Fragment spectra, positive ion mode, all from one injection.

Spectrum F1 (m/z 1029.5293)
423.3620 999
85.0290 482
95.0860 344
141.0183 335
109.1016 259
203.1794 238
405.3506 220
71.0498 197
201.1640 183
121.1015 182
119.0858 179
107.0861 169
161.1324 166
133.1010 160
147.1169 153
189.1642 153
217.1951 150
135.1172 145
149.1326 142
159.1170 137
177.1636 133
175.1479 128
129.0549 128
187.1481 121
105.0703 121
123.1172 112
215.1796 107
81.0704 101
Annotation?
Likely Pisumsaponin I, CC1OC(OC2C(OC3C(OC4CCC5(C)C(CCC6(C)C5CC=C5C7CC(C)(C)CC(OC(=O)CC(=O)O)C7(C)CCC56C)C4(C)CO)OC(C(=O)O)C(O)C3O)OC(CO)C(O)C2O)C(O)C(O)C1O or a close isomer (C51H80O21, [M+H]+). Retention 650 s.
Possible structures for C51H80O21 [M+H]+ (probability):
  Pisumsaponin I, CC1OC(OC2C(OC3C(OC4CCC5(C)C(CCC6(C)C5CC=C5C7CC(C)(C)CC(OC(=O)CC(=O)O)C7(C)CCC56C)C4(C)CO)OC(C(=O)O)C(O)C3O)OC(CO)C(O)C2O)C(O)C(O)C1O, p=0.10
  not listed, p=0.90
Peak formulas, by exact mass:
  m/z 423.3620 C30H47O+
  m/z 217.1951 C16H25+
  m/z 215.1796 C16H23+
  m/z 203.1794 C15H23+
  m/z 201.1640 C15H21+
  m/z 189.1642 C14H21+
  m/z 187.1481 C14H19+
  m/z 177.1636 C13H21+
  m/z 175.1479 C13H19+
  m/z 161.1324 C12H17+
  m/z 159.1170 C12H15+
  m/z 149.1326 C11H17+
  m/z 147.1169 C11H15+
  m/z 141.0183 C6H5O4+
  m/z 135.1172 C10H15+
  m/z 133.1010 C10H13+
  m/z 129.0549 C6H9O3+
  m/z 123.1172 C9H15+
  m/z 121.1015 C9H13+
  m/z 119.0858 C9H11+
  m/z 109.1016 C8H13+
  m/z 107.0861 C8H11+
  m/z 105.0703 C8H9+
  m/z 95.0860 C7H11+
  m/z 85.0290 C4H5O2+
  m/z 81.0704 C6H9+
  m/z 71.0498 C4H7O+

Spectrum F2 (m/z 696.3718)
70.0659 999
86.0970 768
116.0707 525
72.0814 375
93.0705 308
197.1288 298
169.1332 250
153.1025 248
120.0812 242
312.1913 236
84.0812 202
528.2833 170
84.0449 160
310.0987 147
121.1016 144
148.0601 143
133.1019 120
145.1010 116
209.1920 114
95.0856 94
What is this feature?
Small ions: 153.1025 C8H13N2O+, 145.1010 C11H13+, 133.1019 C10H13+, 121.1016 C9H13+, 120.0812 C8H10N+, 116.0707 C5H10NO2+, 95.0856 C7H11+, 93.0705 C7H9+, 86.0970 C5H12N+, 84.0812 C5H10N+, 84.0449 C4H6NO+. Commonly read as 120.0812 (phenylalanine immonium), 86.0970 (leucine or isoleucine immonium), 84.0812 (lysine or pipecolate immonium), though other structures fit. Retention 648 s.

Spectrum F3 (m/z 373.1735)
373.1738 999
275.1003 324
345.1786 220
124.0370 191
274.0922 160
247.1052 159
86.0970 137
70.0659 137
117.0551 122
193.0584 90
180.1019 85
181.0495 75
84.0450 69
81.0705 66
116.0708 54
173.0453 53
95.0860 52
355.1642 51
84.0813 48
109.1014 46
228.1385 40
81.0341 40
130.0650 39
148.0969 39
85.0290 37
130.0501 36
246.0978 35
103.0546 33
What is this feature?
Mass differences fit H2O to 355.1642, CO to 345.1786. Small ions: 173.0453 C7H9O5+, 148.0969 C6H14NO3+, 130.0650 C9H8N+, 130.0501 C5H8NO3+, 117.0551 C5H9O3+, 116.0708 C5H10NO2+, 109.1014 C8H13+, 103.0546 C8H7+, 95.0860 C7H11+, 86.0970 C5H12N+, 85.0290 C4H5O2+, 84.0813 C5H10N+, 84.0450 C4H6NO+, 81.0705 C6H9+, 81.0341 C5H5O+. Commonly read as 86.0970 (leucine or isoleucine immonium), 84.0450 (glutamate or glutamine fragment), though other structures fit. Tentative formulas, best first: C18H26N2NaO5+ 0.22. Retention 655 s.

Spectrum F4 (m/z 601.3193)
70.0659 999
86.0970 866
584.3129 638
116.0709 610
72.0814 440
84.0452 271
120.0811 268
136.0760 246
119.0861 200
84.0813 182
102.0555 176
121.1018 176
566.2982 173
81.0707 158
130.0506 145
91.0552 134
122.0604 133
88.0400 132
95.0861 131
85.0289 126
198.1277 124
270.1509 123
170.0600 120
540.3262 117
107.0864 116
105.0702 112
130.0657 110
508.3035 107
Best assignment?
Small ions: 136.0760 C8H10NO+, 130.0657 C9H8N+, 130.0506 C5H8NO3+, 122.0604 C7H8NO+, 121.1018 C9H13+, 120.0811 C8H10N+, 119.0861 C9H11+, 116.0709 C5H10NO2+, 105.0702 C8H9+, 102.0555 C4H8NO2+, 95.0861 C7H11+, 86.0970 C5H12N+, 85.0289 C4H5O2+, 84.0813 C5H10N+. Commonly read as 136.0760 (tyrosine immonium), 120.0811 (phenylalanine immonium), 86.0970 (leucine or isoleucine immonium), though other structures fit. Retention 652 s.

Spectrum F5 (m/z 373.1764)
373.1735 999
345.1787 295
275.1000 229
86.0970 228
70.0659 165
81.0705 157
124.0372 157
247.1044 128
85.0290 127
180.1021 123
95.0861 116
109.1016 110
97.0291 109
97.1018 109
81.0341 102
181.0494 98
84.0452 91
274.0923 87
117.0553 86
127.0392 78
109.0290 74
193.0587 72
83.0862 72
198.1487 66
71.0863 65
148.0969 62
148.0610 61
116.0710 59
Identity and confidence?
Small ions: 148.0969 C6H14NO3+, 148.0610 C5H10NO4+, 127.0392 C6H7O3+, 116.0710 C5H10NO2+, 109.1016 C8H13+, 109.0290 C6H5O2+, 97.1018 C7H13+, 97.0291 C5H5O2+, 95.0861 C7H11+, 86.0970 C5H12N+, 85.0290 C4H5O2+, 81.0705 C6H9+, 81.0341 C5H5O+. Commonly read as 86.0970 (leucine or isoleucine immonium), though other structures fit. Retention 654 s.

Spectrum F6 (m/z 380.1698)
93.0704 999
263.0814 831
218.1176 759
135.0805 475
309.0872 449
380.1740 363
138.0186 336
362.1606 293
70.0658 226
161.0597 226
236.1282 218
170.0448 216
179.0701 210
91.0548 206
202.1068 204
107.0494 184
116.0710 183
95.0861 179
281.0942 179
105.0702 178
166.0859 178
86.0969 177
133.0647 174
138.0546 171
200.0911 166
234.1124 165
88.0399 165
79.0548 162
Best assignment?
C19H26NO7+; most likely C19H25NO7 as [M+H]+. No structure assigned. Retention 646 s.
Peak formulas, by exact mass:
  m/z 380.1740 precursor
  m/z 362.1606 C19H24NO6+ loss of H2O
  m/z 236.1282 C13H18NO3+
  m/z 234.1124 C13H16NO3+
  m/z 218.1176 C13H16NO2+
  m/z 202.1068 C9H16NO4+
  m/z 179.0701 C10H11O3+
  m/z 170.0448 C7H8NO4+
  m/z 166.0859 C9H12NO2+
  m/z 161.0597 C10H9O2+
  m/z 138.0546 C7H8NO2+
  m/z 138.0186 C6H4NO3+
  m/z 135.0805 C9H11O+
  m/z 133.0647 C9H9O+
  m/z 116.0710 C5H10NO2+
  m/z 107.0494 C7H7O+
  m/z 105.0702 C8H9+
  m/z 95.0861 C7H11+
  m/z 93.0704 C7H9+
  m/z 91.0548 C7H7+
  m/z 88.0399 C3H6NO2+
  m/z 86.0969 C5H12N+
  m/z 79.0548 C6H7+
  m/z 70.0658 C4H8N+

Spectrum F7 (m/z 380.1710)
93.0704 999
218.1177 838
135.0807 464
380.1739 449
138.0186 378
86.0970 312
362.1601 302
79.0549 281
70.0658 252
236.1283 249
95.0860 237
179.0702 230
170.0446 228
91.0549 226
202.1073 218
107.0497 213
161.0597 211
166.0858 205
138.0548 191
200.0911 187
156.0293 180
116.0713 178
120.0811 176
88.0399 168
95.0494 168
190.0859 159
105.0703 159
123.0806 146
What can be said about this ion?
C19H26NO7+; most likely C19H25NO7 as [M+H]+. No structure assigned. Retention 639 s.
Peak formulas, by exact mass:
  m/z 380.1739 precursor
  m/z 362.1601 C19H24NO6+ loss of H2O
  m/z 236.1283 C13H18NO3+
  m/z 218.1177 C13H16NO2+
  m/z 202.1073 C9H16NO4+
  m/z 200.0911 C9H14NO4+
  m/z 190.0859 C11H12NO2+
  m/z 179.0702 C10H11O3+
  m/z 170.0446 C7H8NO4+
  m/z 166.0858 C9H12NO2+
  m/z 161.0597 C10H9O2+
  m/z 156.0293 C6H6NO4+
  m/z 138.0548 C7H8NO2+
  m/z 138.0186 C6H4NO3+
  m/z 135.0807 C9H11O+
  m/z 123.0806 C8H11O+
  m/z 120.0811 C8H10N+
  m/z 116.0713 C5H10NO2+
  m/z 107.0497 C7H7O+
  m/z 105.0703 C8H9+
  m/z 95.0860 C7H11+
  m/z 95.0494 C6H7O+
  m/z 93.0704 C7H9+
  m/z 91.0549 C7H7+
  m/z 88.0399 C3H6NO2+
  m/z 86.0970 C5H12N+
  m/z 79.0549 C6H7+
  m/z 70.0658 C4H8N+

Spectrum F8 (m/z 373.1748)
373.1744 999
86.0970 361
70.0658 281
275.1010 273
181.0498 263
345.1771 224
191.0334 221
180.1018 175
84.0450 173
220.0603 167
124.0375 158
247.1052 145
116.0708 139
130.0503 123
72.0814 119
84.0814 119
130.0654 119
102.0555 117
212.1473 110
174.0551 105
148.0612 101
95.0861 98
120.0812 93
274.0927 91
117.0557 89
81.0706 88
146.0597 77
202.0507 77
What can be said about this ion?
Small ions: 130.0654 C9H8N+, 130.0503 C5H8NO3+, 120.0812 C8H10N+, 116.0708 C5H10NO2+, 102.0555 C4H8NO2+, 95.0861 C7H11+, 86.0970 C5H12N+, 84.0814 C5H10N+, 84.0450 C4H6NO+. Commonly read as 130.0654 (indole methylene), 120.0812 (phenylalanine immonium), 86.0970 (leucine or isoleucine immonium), though other structures fit. Retention 667 s.

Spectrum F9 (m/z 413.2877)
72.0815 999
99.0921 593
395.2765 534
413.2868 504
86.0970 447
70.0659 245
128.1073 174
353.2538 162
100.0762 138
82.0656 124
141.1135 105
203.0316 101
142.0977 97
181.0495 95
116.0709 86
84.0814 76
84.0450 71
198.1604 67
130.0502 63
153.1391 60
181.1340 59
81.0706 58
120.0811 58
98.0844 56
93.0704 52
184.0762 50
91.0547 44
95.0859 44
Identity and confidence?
Likely Leupeptin analogue LVR (or VLR), CC(=O)NC(CC(C)C)C(=O)NC(C(=O)NC(C=O)CCCN=C(N)N)C(C)C or a close isomer (C19H36N6O4, [M+H]+). Retention 658 s.
Peak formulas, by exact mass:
  m/z 413.2868 precursor
  m/z 395.2765 C19H35N6O3+ loss of H2O
  m/z 198.1604 C10H20N3O+
  m/z 184.0762 C12H10NO+
  m/z 181.1340 C10H17N2O+
  m/z 181.0495 C9H9O4+
  m/z 153.1391 C9H17N2+
  m/z 142.0977 C6H12N3O+
  m/z 141.1135 C6H13N4+
  m/z 130.0502 C5H8NO3+
  m/z 128.1073 C7H14NO+
  m/z 120.0811 C8H10N+
  m/z 116.0709 C5H10NO2+
  m/z 100.0762 C5H10NO+
  m/z 99.0921 C5H11N2+
  m/z 95.0859 C7H11+
  m/z 93.0704 C7H9+
  m/z 91.0547 C7H7+
  m/z 86.0970 C5H12N+
  m/z 84.0814 C5H10N+
  m/z 84.0450 C4H6NO+
  m/z 82.0656 C5H8N+
  m/z 81.0706 C6H9+
  m/z 72.0815 C4H10N+
  m/z 70.0659 C4H8N+

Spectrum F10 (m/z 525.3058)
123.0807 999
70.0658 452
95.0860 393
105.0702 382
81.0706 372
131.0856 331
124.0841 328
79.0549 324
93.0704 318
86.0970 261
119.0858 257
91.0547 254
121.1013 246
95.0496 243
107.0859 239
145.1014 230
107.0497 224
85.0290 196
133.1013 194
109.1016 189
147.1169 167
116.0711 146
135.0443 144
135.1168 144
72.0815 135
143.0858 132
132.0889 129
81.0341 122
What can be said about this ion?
Small ions: 147.1169 C11H15+, 145.1014 C11H13+, 143.0858 C11H11+, 135.1168 C10H15+, 133.1013 C10H13+, 131.0856 C10H11+, 123.0807 C8H11O+, 121.1013 C9H13+, 119.0858 C9H11+, 116.0711 C5H10NO2+, 109.1016 C8H13+, 107.0859 C8H11+, 107.0497 C7H7O+, 105.0702 C8H9+, 95.0860 C7H11+, 95.0496 C6H7O+, 93.0704 C7H9+, 91.0547 C7H7+, 86.0970 C5H12N+, 85.0290 C4H5O2+, 81.0341 C5H5O+. Commonly read as 91.0547 (benzyl or tropylium), 86.0970 (leucine or isoleucine immonium), though other structures fit. Retention 648 s.

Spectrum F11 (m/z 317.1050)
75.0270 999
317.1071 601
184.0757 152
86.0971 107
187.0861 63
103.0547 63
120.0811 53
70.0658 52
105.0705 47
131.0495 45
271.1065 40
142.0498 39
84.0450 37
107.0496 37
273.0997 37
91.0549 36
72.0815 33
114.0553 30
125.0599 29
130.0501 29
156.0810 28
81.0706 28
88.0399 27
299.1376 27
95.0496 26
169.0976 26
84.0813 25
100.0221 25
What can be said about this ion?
Small ions: 120.0811 C8H10N+, 103.0547 C8H7+. Retention 674 s.

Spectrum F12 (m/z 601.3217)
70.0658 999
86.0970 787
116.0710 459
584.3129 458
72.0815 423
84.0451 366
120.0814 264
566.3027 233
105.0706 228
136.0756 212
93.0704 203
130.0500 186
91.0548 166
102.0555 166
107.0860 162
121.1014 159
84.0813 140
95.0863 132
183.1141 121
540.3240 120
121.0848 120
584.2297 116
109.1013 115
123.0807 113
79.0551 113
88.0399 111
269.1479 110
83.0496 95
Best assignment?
Small ions: 136.0756 C8H10NO+, 130.0500 C5H8NO3+, 123.0807 C8H11O+, 121.1014 C9H13+, 120.0814 C8H10N+, 116.0710 C5H10NO2+, 109.1013 C8H13+, 107.0860 C8H11+, 102.0555 C4H8NO2+, 93.0704 C7H9+, 91.0548 C7H7+, 88.0399 C3H6NO2+, 86.0970 C5H12N+, 84.0813 C5H10N+, 83.0496 C5H7O+. Commonly read as 136.0756 (tyrosine immonium), 120.0814 (phenylalanine immonium), 91.0548 (benzyl or tropylium), though other structures fit. Retention 654 s.

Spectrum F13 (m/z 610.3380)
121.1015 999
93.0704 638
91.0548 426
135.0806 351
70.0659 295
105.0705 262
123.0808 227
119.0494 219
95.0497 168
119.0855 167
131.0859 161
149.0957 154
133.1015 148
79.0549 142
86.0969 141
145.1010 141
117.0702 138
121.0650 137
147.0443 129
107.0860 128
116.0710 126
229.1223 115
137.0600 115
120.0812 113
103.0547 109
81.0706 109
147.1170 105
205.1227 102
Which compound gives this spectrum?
Tentative composition C35H48NO8+. Retention 670 s.
Peak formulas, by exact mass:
  m/z 229.1223 C15H17O2+
  m/z 205.1227 C13H17O2+
  m/z 149.0957 C10H13O+
  m/z 147.1170 C11H15+
  m/z 147.0443 C9H7O2+
  m/z 145.1010 C11H13+
  m/z 137.0600 C8H9O2+
  m/z 135.0806 C9H11O+
  m/z 133.1015 C10H13+
  m/z 131.0859 C10H11+
  m/z 123.0808 C8H11O+
  m/z 121.1015 C9H13+
  m/z 121.0650 C8H9O+
  m/z 120.0812 C8H10N+
  m/z 119.0855 C9H11+
  m/z 119.0494 C8H7O+
  m/z 117.0702 C9H9+
  m/z 116.0710 C5H10NO2+
  m/z 107.0860 C8H11+
  m/z 105.0705 C8H9+
  m/z 103.0547 C8H7+
  m/z 95.0497 C6H7O+
  m/z 93.0704 C7H9+
  m/z 91.0548 C7H7+
  m/z 86.0969 C5H12N+
  m/z 81.0706 C6H9+
  m/z 79.0549 C6H7+
  m/z 70.0659 C4H8N+

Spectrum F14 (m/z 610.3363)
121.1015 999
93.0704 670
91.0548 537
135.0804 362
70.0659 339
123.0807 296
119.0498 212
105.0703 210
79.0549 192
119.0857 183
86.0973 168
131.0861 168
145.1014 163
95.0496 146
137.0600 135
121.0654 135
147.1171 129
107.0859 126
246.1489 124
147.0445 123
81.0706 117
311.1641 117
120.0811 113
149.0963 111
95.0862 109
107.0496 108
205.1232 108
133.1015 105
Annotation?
Tentative composition C35H48NO8+. Retention 673 s.
Peak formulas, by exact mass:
  m/z 311.1641 C20H23O3+
  m/z 246.1489 C15H20NO2+
  m/z 205.1232 C13H17O2+
  m/z 149.0963 C10H13O+
  m/z 147.1171 C11H15+
  m/z 147.0445 C9H7O2+
  m/z 145.1014 C11H13+
  m/z 137.0600 C8H9O2+
  m/z 135.0804 C9H11O+
  m/z 133.1015 C10H13+
  m/z 131.0861 C10H11+
  m/z 123.0807 C8H11O+
  m/z 121.1015 C9H13+
  m/z 121.0654 C8H9O+
  m/z 120.0811 C8H10N+
  m/z 119.0857 C9H11+
  m/z 119.0498 C8H7O+
  m/z 107.0859 C8H11+
  m/z 107.0496 C7H7O+
  m/z 105.0703 C8H9+
  m/z 95.0862 C7H11+
  m/z 95.0496 C6H7O+
  m/z 93.0704 C7H9+
  m/z 91.0548 C7H7+
  m/z 86.0973 C5H12N+
  m/z 81.0706 C6H9+
  m/z 79.0549 C6H7+
  m/z 70.0659 C4H8N+

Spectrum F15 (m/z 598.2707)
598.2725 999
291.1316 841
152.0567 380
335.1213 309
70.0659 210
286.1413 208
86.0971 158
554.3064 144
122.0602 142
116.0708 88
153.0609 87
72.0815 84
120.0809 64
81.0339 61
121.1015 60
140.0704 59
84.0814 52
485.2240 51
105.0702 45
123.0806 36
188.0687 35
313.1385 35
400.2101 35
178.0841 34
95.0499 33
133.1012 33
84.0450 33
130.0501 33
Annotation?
Small ions: 140.0704 C7H10NO2+, 122.0602 C7H8NO+, 121.1015 C9H13+, 120.0809 C8H10N+, 116.0708 C5H10NO2+, 105.0702 C8H9+, 84.0814 C5H10N+, 81.0339 C5H5O+. Retention 640 s.

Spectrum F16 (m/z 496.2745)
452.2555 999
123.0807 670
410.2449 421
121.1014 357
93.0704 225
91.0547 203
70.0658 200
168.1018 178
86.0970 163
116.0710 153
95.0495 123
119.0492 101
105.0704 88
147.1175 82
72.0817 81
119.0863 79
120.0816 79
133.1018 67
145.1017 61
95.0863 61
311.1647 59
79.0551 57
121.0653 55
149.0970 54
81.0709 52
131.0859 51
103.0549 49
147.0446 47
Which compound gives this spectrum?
Small ions: 147.1175 C11H15+, 145.1017 C11H13+, 133.1018 C10H13+, 131.0859 C10H11+, 123.0807 C8H11O+, 121.1014 C9H13+, 121.0653 C8H9O+, 116.0710 C5H10NO2+, 105.0704 C8H9+, 95.0495 C6H7O+, 93.0704 C7H9+, 91.0547 C7H7+, 86.0970 C5H12N+. Commonly read as 91.0547 (benzyl or tropylium), 86.0970 (leucine or isoleucine immonium), though other structures fit. Retention 668 s.

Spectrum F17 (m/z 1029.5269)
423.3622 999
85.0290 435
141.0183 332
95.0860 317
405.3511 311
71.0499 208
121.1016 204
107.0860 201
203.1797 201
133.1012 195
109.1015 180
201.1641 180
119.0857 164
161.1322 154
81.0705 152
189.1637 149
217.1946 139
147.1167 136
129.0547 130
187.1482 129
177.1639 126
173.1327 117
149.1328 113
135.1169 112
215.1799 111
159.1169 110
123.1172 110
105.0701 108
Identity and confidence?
Likely Pisumsaponin I, CC1OC(OC2C(OC3C(OC4CCC5(C)C(CCC6(C)C5CC=C5C7CC(C)(C)CC(OC(=O)CC(=O)O)C7(C)CCC56C)C4(C)CO)OC(C(=O)O)C(O)C3O)OC(CO)C(O)C2O)C(O)C(O)C1O or a close isomer (C51H80O21, [M+H]+). Retention 649 s.
Possible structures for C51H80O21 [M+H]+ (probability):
  Pisumsaponin I, CC1OC(OC2C(OC3C(OC4CCC5(C)C(CCC6(C)C5CC=C5C7CC(C)(C)CC(OC(=O)CC(=O)O)C7(C)CCC56C)C4(C)CO)OC(C(=O)O)C(O)C3O)OC(CO)C(O)C2O)C(O)C(O)C1O, p=0.08
  3-(4'O-Malonyl)Rha(1-2)Gal(1-2)GluA-Soyasaponenol B( NMR), CC1OC(OC2C(OC3C(OC4CCC5(C)C(CCC6(C)C5CC=C5C7CC(C)(C)CC(O)C7(C)CCC56C)C4(C)CO)OC(C(=O)O)C(O)C3O)OC(CO)C(O)C2O)C(O)C(O)C1OC(=O)CC(=O)O, p=0.06
  not listed, p=0.86
Peak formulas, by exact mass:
  m/z 423.3622 C30H47O+
  m/z 405.3511 C30H45+
  m/z 217.1946 C16H25+
  m/z 215.1799 C16H23+
  m/z 203.1797 C15H23+
  m/z 201.1641 C15H21+
  m/z 189.1637 C14H21+
  m/z 187.1482 C14H19+
  m/z 177.1639 C13H21+
  m/z 173.1327 C13H17+
  m/z 161.1322 C12H17+
  m/z 159.1169 C12H15+
  m/z 149.1328 C11H17+
  m/z 147.1167 C11H15+
  m/z 141.0183 C6H5O4+
  m/z 135.1169 C10H15+
  m/z 133.1012 C10H13+
  m/z 129.0547 C6H9O3+
  m/z 123.1172 C9H15+
  m/z 121.1016 C9H13+
  m/z 119.0857 C9H11+
  m/z 109.1015 C8H13+
  m/z 107.0860 C8H11+
  m/z 105.0701 C8H9+
  m/z 95.0860 C7H11+
  m/z 85.0290 C4H5O2+
  m/z 81.0705 C6H9+
  m/z 71.0499 C4H7O+

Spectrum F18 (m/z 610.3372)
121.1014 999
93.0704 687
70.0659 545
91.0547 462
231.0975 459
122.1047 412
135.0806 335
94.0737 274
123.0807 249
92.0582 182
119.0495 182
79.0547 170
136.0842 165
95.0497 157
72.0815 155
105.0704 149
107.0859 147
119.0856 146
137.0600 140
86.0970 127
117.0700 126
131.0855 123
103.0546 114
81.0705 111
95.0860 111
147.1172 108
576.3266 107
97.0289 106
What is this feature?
Tentative composition C35H48NO8+. A better scan would help confirm this. Retention 646 s.
Peak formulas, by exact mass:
  m/z 147.1172 C11H15+
  m/z 137.0600 C8H9O2+
  m/z 135.0806 C9H11O+
  m/z 131.0855 C10H11+
  m/z 123.0807 C8H11O+
  m/z 121.1014 C9H13+
  m/z 119.0856 C9H11+
  m/z 119.0495 C8H7O+
  m/z 117.0700 C9H9+
  m/z 107.0859 C8H11+
  m/z 105.0704 C8H9+
  m/z 103.0546 C8H7+
  m/z 97.0289 C5H5O2+
  m/z 95.0860 C7H11+
  m/z 95.0497 C6H7O+
  m/z 93.0704 C7H9+
  m/z 91.0547 C7H7+
  m/z 86.0970 C5H12N+
  m/z 81.0705 C6H9+
  m/z 79.0547 C6H7+
  m/z 72.0815 C4H10N+
  m/z 70.0659 C4H8N+

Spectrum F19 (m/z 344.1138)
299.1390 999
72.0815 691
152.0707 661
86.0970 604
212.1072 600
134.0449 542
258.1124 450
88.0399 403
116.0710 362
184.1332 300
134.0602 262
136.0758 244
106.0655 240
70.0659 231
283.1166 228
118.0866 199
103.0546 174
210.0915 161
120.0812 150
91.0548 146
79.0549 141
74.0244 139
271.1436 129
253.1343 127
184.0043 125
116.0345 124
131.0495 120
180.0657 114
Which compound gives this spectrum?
Small ions: 152.0707 C8H10NO2+, 136.0758 C8H10NO+, 120.0812 C8H10N+, 118.0866 C5H12NO2+, 116.0710 C5H10NO2+, 116.0345 C4H6NO3+, 106.0655 C7H8N+, 103.0546 C8H7+, 91.0548 C7H7+, 88.0399 C3H6NO2+, 86.0970 C5H12N+. Commonly read as 136.0758 (tyrosine immonium), 120.0812 (phenylalanine immonium), 86.0970 (leucine or isoleucine immonium), though other structures fit. Retention 669 s.

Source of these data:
Source: Streptomyces cattleya
Acquired on: Q Exactive
Extract: methanol
Medium: R5A
Genotype: wild type
Project: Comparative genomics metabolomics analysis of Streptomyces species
